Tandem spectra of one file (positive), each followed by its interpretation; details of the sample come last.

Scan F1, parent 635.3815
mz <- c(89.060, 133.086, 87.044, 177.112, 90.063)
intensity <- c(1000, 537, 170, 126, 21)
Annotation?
Likely HO-PEG14-OH, OCCOCCOCCOCCOCCOCCOCCOCCOCCOCCOCCOCCOCCOCCO or a close isomer (C28H58O15, [M+H]+). Estimated probability 0.81. tR 3.0 min.
Annotated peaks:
  89.060: C4H9O2+
  87.044: C4H7O2+
Structure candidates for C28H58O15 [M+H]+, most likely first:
  HO-PEG14-OH, OCCOCCOCCOCCOCCOCCOCCOCCOCCOCCOCCOCCOCCOCCO (0.42)
  not listed (0.58)

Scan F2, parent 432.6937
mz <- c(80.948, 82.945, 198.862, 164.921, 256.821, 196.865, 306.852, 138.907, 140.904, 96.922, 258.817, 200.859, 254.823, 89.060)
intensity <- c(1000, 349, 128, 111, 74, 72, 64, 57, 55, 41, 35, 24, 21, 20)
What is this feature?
Likely inorganic or metal-containing ion. Estimated probability 0.80. tR 0.4 min.

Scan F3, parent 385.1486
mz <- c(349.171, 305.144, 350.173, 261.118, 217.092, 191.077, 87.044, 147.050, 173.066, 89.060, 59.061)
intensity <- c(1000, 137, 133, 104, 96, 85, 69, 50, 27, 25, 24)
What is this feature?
Mass differences fit HCl to 349.171. By mass alone: 87.044 C4H7O2+. Formula: undetermined. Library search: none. tR 1.7 min.

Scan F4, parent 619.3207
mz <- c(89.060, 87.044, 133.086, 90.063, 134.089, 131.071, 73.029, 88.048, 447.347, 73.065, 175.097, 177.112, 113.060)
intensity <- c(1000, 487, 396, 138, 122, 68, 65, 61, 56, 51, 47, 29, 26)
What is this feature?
By mass alone: 131.071 C6H11O3+, 89.060 C4H9O2+, 87.044 C4H7O2+, 73.065 C4H9O+, 73.029 C3H5O2+. Formula: undetermined. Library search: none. tR 2.2 min.

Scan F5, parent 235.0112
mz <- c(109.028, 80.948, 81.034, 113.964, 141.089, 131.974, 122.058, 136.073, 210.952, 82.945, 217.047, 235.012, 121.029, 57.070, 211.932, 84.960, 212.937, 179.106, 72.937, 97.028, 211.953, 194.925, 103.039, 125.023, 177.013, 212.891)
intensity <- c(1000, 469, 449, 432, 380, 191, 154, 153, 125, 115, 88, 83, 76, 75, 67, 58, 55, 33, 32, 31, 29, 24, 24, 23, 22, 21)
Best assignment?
By mass alone: 81.034 C5H5O+. Formula: undetermined. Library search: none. tR 1.1 min.

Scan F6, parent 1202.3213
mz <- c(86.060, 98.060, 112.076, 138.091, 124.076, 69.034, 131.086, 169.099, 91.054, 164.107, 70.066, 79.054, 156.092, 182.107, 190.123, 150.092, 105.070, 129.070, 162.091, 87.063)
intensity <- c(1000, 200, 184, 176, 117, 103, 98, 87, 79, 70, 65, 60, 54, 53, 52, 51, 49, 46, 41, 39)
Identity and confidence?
By mass alone: 164.107 C10H14NO+, 150.092 C9H12NO+, 138.091 C8H12NO+, 131.086 C10H11+, 124.076 C7H10NO+, 112.076 C6H10NO+, 98.060 C5H8NO+, 91.054 C7H7+, 86.060 C4H8NO+, 79.054 C6H7+, 70.066 C4H8N+, 69.034 C4H5O+. Formula: undetermined. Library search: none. tR 2.9 min.

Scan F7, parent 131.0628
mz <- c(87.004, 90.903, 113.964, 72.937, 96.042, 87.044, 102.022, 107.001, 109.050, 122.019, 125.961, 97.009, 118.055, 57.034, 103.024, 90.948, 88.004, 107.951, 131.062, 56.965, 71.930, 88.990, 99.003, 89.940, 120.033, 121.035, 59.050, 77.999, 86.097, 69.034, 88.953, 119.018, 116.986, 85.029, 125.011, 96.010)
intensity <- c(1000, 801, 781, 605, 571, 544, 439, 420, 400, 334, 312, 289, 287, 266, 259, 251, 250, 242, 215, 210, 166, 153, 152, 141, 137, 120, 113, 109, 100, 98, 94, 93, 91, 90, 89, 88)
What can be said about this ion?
Formula: undetermined. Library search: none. tR 0.9 min.

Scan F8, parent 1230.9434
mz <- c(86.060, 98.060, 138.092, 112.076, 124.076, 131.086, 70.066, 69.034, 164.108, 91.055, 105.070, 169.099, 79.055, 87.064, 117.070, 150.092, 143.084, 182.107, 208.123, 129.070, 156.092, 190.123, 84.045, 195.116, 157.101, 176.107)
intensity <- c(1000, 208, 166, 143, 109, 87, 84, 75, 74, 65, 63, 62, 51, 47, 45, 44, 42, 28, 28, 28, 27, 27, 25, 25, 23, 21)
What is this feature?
By mass alone: 138.092 C8H12NO+, 131.086 C10H11+, 124.076 C7H10NO+, 112.076 C6H10NO+, 105.070 C8H9+, 98.060 C5H8NO+, 91.055 C7H7+, 86.060 C4H8NO+, 79.055 C6H7+, 70.066 C4H8N+, 69.034 C4H5O+. Formula: undetermined. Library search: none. tR 2.9 min.

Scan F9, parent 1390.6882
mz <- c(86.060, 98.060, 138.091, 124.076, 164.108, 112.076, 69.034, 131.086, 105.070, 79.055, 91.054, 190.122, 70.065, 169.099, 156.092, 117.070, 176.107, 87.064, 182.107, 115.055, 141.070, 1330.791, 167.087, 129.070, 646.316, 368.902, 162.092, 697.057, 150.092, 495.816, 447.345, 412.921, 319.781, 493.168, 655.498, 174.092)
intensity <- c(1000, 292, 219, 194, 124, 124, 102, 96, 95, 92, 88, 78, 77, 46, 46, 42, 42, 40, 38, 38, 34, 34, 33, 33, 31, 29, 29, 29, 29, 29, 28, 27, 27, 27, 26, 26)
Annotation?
By mass alone: 138.091 C8H12NO+, 131.086 C10H11+, 124.076 C7H10NO+, 112.076 C6H10NO+, 105.070 C8H9+, 98.060 C5H8NO+, 91.054 C7H7+, 86.060 C4H8NO+, 79.055 C6H7+, 70.065 C4H8N+. Formula: undetermined. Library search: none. tR 3.1 min.

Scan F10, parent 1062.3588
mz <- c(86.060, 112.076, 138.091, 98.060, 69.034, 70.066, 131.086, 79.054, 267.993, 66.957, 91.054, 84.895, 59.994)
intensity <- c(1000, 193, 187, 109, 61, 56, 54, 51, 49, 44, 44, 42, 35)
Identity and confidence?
By mass alone: 138.091 C8H12NO+, 131.086 C10H11+, 112.076 C6H10NO+, 98.060 C5H8NO+, 86.060 C4H8NO+, 79.054 C6H7+, 70.066 C4H8N+. Formula: undetermined. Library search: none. tR 3.1 min.

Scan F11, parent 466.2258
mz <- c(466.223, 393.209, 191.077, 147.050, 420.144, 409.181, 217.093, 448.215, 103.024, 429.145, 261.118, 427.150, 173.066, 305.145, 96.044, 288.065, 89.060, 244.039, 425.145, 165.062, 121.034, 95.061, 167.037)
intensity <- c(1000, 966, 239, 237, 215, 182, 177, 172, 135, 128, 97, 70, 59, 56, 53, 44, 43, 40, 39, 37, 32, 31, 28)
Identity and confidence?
Mass differences fit H2O to 448.215. By mass alone: 96.044 C5H6NO+. Formula: undetermined. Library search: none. tR 1.8 min.

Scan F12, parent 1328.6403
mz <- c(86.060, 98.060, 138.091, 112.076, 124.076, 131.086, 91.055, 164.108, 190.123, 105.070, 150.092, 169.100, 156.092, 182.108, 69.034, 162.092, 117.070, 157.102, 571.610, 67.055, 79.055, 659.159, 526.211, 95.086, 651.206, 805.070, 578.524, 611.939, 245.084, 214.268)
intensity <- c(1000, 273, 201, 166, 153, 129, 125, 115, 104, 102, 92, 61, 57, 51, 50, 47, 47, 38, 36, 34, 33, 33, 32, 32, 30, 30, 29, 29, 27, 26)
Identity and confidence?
By mass alone: 150.092 C9H12NO+, 138.091 C8H12NO+, 131.086 C10H11+, 124.076 C7H10NO+, 112.076 C6H10NO+, 105.070 C8H9+, 98.060 C5H8NO+, 91.055 C7H7+, 86.060 C4H8NO+. Formula: undetermined. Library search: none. tR 3.3 min.

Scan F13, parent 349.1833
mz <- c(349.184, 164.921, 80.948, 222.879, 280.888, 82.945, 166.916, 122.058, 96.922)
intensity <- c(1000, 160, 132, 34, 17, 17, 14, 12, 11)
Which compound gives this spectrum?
Composition C14H30NaO8+; not identified further. This ion alone may not settle the call. tR 0.5 min.

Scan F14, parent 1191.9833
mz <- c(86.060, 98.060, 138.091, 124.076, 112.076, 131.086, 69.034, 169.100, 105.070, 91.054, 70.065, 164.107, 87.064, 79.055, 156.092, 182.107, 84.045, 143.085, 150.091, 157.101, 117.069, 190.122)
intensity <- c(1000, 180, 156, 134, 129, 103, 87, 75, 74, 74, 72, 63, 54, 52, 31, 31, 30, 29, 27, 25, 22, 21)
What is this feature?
By mass alone: 164.107 C10H14NO+, 138.091 C8H12NO+, 131.086 C10H11+, 124.076 C7H10NO+, 112.076 C6H10NO+, 105.070 C8H9+, 98.060 C5H8NO+, 91.054 C7H7+, 86.060 C4H8NO+, 79.055 C6H7+, 70.065 C4H8N+, 69.034 C4H5O+. Formula: undetermined. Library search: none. tR 3.1 min.

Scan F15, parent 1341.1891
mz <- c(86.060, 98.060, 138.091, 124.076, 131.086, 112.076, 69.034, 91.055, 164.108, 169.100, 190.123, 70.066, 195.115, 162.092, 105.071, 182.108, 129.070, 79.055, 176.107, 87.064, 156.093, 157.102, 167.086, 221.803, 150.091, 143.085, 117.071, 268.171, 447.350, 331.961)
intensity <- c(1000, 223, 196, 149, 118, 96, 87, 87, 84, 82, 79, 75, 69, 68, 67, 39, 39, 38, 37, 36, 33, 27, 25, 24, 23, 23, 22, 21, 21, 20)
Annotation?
By mass alone: 138.091 C8H12NO+, 131.086 C10H11+, 124.076 C7H10NO+, 112.076 C6H10NO+, 98.060 C5H8NO+, 91.055 C7H7+, 86.060 C4H8NO+, 70.066 C4H8N+, 69.034 C4H5O+. Formula: undetermined. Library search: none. tR 2.9 min.

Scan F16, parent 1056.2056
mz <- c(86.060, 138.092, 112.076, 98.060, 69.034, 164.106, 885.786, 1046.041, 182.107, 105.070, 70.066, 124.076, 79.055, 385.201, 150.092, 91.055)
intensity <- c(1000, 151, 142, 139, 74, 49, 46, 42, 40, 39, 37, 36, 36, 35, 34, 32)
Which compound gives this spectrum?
By mass alone: 138.092 C8H12NO+, 112.076 C6H10NO+, 98.060 C5H8NO+, 86.060 C4H8NO+, 69.034 C4H5O+. Formula: undetermined. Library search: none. tR 2.9 min.

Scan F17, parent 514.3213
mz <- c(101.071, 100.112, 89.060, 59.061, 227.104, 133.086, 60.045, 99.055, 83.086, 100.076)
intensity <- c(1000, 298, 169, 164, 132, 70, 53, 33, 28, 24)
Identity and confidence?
Best ion formula, uncertain: C23H48NO11+. The call may need more than this one scan. Some main peaks are unassigned, so the spectrum may be mixed. tR 1.9 min.

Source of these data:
Source given for the study: environmental samples
Mass spectrometer: Q Exactive
Preparation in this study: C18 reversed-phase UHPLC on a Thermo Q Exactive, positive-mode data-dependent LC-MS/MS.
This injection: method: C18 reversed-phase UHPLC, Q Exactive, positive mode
Project: EMP 500 Metabolomics
Repository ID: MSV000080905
